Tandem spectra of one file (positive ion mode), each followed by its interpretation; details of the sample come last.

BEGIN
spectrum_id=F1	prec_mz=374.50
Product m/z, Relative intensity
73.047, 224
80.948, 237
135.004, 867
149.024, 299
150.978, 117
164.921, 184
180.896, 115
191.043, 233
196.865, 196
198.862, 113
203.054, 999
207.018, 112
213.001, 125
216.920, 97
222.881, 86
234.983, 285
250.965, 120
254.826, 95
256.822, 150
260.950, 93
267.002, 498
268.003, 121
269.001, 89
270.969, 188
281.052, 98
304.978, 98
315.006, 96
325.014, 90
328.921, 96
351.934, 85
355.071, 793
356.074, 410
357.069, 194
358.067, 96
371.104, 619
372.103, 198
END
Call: Reads as siloxane background ion. A better scan would help confirm this. Elutes at 136 s.

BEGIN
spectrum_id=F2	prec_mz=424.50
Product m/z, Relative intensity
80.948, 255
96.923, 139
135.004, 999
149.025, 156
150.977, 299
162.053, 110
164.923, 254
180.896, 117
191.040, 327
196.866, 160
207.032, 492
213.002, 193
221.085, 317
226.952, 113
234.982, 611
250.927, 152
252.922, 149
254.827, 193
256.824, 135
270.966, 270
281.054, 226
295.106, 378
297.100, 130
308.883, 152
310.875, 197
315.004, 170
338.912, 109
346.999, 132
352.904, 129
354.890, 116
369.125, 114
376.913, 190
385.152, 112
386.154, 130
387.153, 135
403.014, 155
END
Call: Reads as siloxane background ion. A better scan would help confirm this. Elutes at 136 s.

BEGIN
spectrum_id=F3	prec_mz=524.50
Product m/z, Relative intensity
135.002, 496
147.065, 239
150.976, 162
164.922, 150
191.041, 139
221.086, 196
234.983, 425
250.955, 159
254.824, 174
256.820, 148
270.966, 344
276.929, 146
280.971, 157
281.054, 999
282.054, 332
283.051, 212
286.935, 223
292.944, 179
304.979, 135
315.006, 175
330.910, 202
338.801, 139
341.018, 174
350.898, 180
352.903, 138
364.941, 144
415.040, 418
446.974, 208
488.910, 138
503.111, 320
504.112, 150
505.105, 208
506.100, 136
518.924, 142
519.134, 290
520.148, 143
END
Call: Reads as siloxane background ion. A better scan would help confirm this. Elutes at 136 s.

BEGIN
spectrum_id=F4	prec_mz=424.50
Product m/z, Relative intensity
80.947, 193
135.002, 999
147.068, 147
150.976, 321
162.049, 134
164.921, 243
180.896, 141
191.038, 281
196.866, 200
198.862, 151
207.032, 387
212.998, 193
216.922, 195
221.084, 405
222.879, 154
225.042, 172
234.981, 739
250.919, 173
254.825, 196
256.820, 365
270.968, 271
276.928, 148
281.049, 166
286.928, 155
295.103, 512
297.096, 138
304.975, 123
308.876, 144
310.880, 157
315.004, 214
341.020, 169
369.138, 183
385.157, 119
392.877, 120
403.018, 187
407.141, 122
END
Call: Reads as siloxane background ion. A better scan would help confirm this. Elutes at 137 s.

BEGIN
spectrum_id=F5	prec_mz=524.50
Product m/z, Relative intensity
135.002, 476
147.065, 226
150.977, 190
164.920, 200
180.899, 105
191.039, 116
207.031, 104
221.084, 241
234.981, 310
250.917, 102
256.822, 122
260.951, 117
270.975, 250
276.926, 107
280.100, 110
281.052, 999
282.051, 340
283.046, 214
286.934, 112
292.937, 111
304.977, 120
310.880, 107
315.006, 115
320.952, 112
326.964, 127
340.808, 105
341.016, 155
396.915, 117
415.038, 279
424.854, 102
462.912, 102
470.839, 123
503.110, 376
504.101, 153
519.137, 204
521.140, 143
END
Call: Reads as siloxane background ion. A better scan would help confirm this. Elutes at 137 s.

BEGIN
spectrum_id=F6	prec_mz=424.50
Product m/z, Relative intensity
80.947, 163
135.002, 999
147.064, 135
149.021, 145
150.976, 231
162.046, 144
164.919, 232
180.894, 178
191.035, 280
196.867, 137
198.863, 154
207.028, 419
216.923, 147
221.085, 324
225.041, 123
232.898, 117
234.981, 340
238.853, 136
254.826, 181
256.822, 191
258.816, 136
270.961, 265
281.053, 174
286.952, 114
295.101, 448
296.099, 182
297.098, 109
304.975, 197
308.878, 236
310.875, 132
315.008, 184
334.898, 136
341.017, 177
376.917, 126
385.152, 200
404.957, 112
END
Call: Reads as siloxane background ion. A better scan would help confirm this. Elutes at 138 s.

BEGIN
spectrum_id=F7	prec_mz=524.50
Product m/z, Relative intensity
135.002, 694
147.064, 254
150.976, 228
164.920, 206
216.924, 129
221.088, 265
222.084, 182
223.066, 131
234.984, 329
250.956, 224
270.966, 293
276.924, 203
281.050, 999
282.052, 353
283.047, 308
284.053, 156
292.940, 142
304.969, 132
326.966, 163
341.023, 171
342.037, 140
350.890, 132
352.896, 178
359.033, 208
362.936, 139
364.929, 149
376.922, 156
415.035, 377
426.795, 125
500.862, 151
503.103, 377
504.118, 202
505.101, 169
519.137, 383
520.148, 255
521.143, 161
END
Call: Reads as siloxane background ion. A better scan would help confirm this. Elutes at 138 s.

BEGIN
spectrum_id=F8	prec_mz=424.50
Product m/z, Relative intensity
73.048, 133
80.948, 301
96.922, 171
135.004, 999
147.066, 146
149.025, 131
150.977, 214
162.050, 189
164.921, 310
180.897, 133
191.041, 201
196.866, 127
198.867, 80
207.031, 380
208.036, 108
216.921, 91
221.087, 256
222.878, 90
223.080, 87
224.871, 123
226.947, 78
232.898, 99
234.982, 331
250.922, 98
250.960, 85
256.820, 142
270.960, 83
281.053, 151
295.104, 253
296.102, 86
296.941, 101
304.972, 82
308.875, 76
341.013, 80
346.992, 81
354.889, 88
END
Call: Reads as siloxane background ion. A better scan would help confirm this. Elutes at 138 s.

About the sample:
Source: Homo sapiens
Mass spectrometer: TripleTOF 5600+
Run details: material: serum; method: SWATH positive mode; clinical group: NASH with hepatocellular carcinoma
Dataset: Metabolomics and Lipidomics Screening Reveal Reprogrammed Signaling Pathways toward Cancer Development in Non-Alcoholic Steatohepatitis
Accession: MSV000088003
